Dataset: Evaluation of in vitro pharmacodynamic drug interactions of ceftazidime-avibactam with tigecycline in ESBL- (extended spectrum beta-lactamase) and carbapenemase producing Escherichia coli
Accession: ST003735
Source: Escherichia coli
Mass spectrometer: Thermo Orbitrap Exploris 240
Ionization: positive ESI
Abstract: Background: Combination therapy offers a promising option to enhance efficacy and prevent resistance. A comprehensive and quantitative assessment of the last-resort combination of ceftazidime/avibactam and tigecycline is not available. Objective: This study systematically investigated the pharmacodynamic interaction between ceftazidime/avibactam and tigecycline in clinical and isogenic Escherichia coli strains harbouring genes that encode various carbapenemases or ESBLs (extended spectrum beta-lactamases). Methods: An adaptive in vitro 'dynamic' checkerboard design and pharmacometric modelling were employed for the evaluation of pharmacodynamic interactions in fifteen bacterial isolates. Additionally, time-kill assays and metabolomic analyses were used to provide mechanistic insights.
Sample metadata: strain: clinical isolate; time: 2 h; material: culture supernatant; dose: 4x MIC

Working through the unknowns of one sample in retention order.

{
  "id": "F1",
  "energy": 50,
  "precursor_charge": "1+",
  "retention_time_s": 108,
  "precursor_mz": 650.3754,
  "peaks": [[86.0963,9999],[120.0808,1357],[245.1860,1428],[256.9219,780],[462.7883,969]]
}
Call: By mass alone: 120.0808 C8H10N+, 86.0963 C5H12N+. Commonly read as 86.0963 (leucine or isoleucine immonium), though other structures fit. No confident formula. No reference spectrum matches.

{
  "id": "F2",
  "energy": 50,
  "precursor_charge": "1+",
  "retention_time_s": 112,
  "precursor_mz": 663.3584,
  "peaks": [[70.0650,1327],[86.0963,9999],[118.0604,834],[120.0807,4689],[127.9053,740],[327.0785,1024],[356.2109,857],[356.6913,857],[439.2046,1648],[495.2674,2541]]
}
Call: By mass alone: 120.0807 C8H10N+, 86.0963 C5H12N+, 70.0650 C4H8N+. Commonly read as 120.0807 (phenylalanine immonium), 86.0963 (leucine or isoleucine immonium), though other structures fit. No confident formula. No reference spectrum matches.

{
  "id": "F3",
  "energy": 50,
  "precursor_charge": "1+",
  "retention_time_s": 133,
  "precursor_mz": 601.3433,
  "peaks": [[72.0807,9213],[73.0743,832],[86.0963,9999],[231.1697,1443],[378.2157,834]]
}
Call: By mass alone: 86.0963 C5H12N+, 72.0807 C4H10N+. Commonly read as 86.0963 (leucine or isoleucine immonium), though other structures fit. Tentative formulas, best first: C28H49N4O10+ (score 0.32, explains 90%). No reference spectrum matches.

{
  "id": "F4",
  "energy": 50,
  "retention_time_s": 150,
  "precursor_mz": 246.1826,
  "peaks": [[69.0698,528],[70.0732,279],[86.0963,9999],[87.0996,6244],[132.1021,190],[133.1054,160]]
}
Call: By mass alone: 86.0963 C5H12N+, 69.0698 C5H9+. Commonly read as 86.0963 (leucine or isoleucine immonium), though other structures fit. No confident formula. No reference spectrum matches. The spectrum may be mixed.

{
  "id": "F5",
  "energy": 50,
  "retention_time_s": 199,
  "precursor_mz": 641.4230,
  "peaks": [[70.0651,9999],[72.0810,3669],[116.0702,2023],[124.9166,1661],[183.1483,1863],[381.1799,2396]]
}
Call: By mass alone: 116.0702 C5H10NO2+, 72.0810 C4H10N+, 70.0651 C4H8N+. Commonly read as 70.0651 (proline immonium), though other structures fit. No confident formula. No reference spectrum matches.

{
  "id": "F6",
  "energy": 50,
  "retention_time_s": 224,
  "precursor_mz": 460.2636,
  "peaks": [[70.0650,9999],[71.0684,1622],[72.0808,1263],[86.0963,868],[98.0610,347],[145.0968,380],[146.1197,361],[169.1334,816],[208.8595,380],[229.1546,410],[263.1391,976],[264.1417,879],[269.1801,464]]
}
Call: C24H35N4O5+; most likely C24H34N4O5 as [M+H]+. No structure assigned. Class: Polypeptides. The selected precursor is its M+1 isotope peak.

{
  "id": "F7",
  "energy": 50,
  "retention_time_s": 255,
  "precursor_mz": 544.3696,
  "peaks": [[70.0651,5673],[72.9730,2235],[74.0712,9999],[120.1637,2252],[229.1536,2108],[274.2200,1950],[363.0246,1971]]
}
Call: By mass alone: 74.0712 C2H8N3+, 70.0651 C4H8N+. Commonly read as 70.0651 (proline immonium), though other structures fit. No confident formula. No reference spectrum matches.

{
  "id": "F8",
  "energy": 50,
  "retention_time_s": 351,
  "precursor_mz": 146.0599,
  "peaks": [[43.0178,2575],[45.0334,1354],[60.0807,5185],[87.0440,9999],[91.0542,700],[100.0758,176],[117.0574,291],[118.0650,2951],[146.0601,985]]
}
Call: Composition C9H8NO+; not identified further. Possibly formed in the source. Much of the strong signal is not assigned to this ion. The spectrum may be mixed.
